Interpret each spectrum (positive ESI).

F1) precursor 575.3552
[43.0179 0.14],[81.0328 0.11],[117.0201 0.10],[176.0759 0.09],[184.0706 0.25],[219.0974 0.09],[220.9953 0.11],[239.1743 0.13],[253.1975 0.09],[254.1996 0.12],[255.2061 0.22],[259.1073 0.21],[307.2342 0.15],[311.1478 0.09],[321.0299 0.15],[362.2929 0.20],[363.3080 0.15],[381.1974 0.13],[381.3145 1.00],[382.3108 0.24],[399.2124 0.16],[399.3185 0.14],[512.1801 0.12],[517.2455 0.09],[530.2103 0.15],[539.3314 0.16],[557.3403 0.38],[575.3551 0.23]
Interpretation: Neutral losses: 2 H2O to 539.3314. Small ions: 43.0179 C2H3O+.

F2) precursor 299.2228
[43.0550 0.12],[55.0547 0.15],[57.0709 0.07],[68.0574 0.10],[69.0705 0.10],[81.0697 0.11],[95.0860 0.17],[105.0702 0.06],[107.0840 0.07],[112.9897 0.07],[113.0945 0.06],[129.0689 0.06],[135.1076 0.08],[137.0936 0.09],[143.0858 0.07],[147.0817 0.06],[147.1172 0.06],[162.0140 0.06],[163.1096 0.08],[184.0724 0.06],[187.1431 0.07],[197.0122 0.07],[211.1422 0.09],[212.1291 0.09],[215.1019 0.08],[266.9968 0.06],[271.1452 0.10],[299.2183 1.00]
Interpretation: Small ions: 95.0860 C7H11+, 81.0697 C6H9+, 69.0705 C5H9+, 57.0709 C4H9+, 55.0547 C4H7+, 43.0550 C3H7+.

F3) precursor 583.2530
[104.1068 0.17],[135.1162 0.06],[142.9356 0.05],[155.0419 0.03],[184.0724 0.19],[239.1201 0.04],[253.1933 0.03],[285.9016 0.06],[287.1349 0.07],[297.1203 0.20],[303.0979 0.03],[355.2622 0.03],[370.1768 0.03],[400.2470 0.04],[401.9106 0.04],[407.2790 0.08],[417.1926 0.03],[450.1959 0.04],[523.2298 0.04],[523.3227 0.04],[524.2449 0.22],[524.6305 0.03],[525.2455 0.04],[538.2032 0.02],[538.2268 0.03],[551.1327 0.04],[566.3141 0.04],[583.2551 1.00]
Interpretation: Neutral losses: C2H4O2 to 523.2298. Small ions: 135.1162 C10H15+, 104.1068 C5H14NO+.

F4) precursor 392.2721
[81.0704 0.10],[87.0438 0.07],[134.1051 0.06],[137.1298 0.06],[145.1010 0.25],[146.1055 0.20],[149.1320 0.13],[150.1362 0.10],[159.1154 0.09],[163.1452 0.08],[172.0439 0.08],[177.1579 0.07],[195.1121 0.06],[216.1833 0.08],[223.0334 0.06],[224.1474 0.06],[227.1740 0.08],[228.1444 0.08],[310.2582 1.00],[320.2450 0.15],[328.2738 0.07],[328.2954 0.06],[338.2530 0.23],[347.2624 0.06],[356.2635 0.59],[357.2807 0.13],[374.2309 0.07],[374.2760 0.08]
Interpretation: Small ions: 149.1320 C11H17+, 145.1010 C11H13+, 87.0438 C4H7O2+, 81.0704 C6H9+.

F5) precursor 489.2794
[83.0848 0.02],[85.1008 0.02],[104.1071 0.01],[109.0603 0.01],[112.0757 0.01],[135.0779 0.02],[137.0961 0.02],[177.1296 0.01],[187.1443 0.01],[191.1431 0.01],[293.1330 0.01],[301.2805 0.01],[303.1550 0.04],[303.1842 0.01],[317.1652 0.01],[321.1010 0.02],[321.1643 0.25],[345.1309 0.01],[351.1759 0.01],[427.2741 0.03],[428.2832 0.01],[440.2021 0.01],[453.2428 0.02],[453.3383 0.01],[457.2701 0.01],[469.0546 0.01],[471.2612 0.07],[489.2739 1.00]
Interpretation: Small ions: 104.1071 C5H14NO+, 85.1008 C6H13+, 83.0848 C6H11+.

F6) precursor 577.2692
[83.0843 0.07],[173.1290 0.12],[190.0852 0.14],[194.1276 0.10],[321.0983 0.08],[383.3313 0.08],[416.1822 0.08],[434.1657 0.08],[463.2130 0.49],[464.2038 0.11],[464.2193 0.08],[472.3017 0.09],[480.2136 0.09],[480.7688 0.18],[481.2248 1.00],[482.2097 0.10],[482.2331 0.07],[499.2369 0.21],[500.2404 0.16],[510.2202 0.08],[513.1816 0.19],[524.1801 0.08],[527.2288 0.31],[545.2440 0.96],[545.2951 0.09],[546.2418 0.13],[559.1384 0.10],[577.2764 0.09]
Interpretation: Neutral losses: CH4O to 545.2440. Small ions: 83.0843 C6H11+.

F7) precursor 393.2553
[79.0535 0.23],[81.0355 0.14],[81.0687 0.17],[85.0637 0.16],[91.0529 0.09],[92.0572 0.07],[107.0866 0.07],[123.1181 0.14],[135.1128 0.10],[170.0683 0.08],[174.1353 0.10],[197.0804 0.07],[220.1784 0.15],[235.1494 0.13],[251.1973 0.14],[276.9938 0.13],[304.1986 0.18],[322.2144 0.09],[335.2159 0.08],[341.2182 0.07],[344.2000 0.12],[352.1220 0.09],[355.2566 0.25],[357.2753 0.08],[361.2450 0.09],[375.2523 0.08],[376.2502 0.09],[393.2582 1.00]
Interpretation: Small ions: 107.0866 C8H11+.

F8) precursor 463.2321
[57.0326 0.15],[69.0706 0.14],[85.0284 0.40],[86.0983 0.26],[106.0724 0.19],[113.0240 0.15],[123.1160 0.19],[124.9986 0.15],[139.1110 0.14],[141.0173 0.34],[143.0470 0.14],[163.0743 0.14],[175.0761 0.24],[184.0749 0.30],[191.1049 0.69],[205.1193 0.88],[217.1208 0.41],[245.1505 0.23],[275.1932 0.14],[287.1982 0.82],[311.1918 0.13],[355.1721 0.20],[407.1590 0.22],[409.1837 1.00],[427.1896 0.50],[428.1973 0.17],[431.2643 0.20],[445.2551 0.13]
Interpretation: Neutral losses: C6H8O6 to 287.1982. Small ions: 113.0240 C5H5O3+, 85.0284 C4H5O2+, 69.0706 C5H9+, 57.0326 C3H5O+.

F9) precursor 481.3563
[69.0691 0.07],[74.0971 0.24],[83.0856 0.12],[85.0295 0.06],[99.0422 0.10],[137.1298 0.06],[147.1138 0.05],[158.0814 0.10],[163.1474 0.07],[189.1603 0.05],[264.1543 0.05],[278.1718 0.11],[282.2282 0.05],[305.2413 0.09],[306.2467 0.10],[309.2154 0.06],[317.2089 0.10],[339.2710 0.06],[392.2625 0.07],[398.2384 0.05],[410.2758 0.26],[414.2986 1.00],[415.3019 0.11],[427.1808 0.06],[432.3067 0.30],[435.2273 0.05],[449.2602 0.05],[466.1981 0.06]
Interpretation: Small ions: 85.0295 C4H5O2+, 83.0856 C6H11+, 74.0971 C4H12N+, 69.0691 C5H9+.

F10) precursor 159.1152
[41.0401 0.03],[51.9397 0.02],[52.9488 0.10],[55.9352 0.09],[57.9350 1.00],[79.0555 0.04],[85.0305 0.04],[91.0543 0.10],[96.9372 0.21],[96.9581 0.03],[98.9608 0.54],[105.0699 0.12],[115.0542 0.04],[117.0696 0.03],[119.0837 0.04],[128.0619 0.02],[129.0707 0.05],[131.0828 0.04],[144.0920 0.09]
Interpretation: Small ions: 105.0699 C8H9+, 91.0543 C7H7+.

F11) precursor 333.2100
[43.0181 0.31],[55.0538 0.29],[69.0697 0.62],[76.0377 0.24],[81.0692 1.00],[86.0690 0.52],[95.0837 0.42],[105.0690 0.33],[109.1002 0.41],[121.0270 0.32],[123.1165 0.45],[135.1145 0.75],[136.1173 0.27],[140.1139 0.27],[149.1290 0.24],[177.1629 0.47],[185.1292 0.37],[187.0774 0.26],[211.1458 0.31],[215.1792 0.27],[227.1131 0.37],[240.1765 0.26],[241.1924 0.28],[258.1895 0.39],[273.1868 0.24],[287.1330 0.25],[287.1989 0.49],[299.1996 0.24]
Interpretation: Neutral losses: C2H4O2 to 273.1868. Small ions: 123.1165 C9H15+, 81.0692 C6H9+, 69.0697 C5H9+, 55.0538 C4H7+, 43.0181 C2H3O+.

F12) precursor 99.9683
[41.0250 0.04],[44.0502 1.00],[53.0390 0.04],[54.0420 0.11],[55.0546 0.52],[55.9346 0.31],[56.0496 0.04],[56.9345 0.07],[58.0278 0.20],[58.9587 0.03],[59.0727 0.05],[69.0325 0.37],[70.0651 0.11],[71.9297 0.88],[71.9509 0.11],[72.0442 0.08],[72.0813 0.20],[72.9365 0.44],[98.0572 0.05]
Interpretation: Unassigned.

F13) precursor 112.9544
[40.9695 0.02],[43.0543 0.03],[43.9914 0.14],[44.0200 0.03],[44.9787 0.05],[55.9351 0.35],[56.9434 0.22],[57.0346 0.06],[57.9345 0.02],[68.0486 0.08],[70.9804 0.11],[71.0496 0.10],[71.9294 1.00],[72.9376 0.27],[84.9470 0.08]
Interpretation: Likely inorganic or metal-containing ion. (p = 0.80).

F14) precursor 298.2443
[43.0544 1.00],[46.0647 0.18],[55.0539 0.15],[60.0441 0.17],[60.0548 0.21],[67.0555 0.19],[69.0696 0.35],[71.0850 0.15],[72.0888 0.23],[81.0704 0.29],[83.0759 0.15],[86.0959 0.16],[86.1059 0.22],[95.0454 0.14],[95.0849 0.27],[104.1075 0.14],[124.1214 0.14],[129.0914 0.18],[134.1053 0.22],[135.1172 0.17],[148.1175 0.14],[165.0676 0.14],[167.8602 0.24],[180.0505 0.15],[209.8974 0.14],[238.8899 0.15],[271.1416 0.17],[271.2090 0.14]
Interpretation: Small ions: 95.0849 C7H11+, 86.0959 C5H12N+, 81.0704 C6H9+, 71.0850 C5H11+, 69.0696 C5H9+, 60.0441 C2H6NO+, 55.0539 C4H7+, 46.0647 C2H8N+, 43.0544 C3H7+.

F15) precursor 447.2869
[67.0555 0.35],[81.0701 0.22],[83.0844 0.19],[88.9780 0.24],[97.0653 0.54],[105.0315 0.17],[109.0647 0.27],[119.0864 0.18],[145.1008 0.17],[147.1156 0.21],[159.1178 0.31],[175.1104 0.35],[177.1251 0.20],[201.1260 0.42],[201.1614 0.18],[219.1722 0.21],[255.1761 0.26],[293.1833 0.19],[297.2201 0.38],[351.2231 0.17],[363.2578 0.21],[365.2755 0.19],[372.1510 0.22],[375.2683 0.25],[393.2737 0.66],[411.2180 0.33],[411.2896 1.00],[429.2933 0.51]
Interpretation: Small ions: 159.1178 C12H15+, 145.1008 C11H13+, 119.0864 C9H11+, 97.0653 C6H9O+, 83.0844 C6H11+, 81.0701 C6H9+.

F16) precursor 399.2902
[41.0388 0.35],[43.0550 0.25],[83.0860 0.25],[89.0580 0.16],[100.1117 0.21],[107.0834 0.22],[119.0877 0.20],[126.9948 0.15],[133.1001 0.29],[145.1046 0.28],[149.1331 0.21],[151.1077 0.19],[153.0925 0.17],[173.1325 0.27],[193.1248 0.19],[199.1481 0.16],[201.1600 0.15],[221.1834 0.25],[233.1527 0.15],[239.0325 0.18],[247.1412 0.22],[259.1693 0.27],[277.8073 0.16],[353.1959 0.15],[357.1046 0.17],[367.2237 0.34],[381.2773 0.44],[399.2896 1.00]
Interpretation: Composition C26H39O3+; not identified further.

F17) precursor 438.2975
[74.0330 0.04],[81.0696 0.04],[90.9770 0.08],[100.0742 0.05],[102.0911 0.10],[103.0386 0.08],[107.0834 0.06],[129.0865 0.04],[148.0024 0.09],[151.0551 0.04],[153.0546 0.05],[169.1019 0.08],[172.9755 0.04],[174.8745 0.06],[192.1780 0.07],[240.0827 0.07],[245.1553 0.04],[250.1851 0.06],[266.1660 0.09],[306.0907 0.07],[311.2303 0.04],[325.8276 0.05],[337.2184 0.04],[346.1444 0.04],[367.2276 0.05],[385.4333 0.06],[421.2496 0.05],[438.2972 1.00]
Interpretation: Small ions: 169.1019 C13H13+, 103.0386 C4H7O3+, 81.0696 C6H9+.

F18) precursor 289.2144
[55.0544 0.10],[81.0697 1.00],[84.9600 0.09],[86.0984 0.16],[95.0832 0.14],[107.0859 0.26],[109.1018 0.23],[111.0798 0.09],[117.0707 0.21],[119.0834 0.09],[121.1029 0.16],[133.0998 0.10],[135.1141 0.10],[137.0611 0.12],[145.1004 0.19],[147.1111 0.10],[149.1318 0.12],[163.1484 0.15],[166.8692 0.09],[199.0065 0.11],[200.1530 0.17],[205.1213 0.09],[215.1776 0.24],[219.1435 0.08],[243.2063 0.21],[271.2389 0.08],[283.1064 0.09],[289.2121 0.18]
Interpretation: Formula candidates: C14H30ClN4+ (score 0.12, explains 46%). Small ions: 163.1484 C12H19+, 149.1318 C11H17+, 145.1004 C11H13+, 109.1018 C8H13+, 107.0859 C8H11+, 81.0697 C6H9+, 55.0544 C4H7+.

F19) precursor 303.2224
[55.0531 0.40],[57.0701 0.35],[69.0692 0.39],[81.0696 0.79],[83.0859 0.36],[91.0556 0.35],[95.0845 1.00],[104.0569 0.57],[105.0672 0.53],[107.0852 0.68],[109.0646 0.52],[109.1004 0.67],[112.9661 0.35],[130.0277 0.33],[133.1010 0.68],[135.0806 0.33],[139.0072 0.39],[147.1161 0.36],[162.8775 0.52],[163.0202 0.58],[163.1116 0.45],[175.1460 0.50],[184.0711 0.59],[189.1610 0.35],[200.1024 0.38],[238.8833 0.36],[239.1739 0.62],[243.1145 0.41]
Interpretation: Small ions: 83.0859 C6H11+, 81.0696 C6H9+, 69.0692 C5H9+, 57.0701 C4H9+, 55.0531 C4H7+.

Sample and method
Organism or sample type: Homo sapiens
Mass spectrometer: 6545 Q-TOF LC/MS
Data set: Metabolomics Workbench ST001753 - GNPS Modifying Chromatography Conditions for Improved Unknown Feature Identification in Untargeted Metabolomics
